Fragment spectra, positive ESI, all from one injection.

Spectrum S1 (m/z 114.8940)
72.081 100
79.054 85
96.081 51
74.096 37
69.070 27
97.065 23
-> No confident match or formula. Elutes at 0.2 min.

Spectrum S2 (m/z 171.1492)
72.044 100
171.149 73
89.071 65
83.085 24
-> Likely formula C9H18N2O ([M+H]+, ion C9H19N2O+). Elutes at 0.6 min.
Ranked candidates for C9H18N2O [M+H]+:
  3-Cyclohexyl-1,1-dimethylurea, CN(C)C(=O)NC1CCCCC1, p=28%
  other, p=72%
Peak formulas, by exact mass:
  171.149 C9H19N2O+ precursor
  89.071 C3H9N2O+ (loss of C6H10)
  83.085 C6H11+ (loss of C3H8N2O)
  72.044 C3H6NO+ (loss of C6H13N)

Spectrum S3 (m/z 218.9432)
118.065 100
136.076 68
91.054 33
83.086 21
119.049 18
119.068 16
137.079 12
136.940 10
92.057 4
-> No annotation. Elutes at 0.7 min.

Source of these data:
Instrument: Thermo Fusion
Material: metabolite standards
Run type: standard
Method: positive ion mode
Data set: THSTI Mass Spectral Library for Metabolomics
Tags: metabolomics, standards
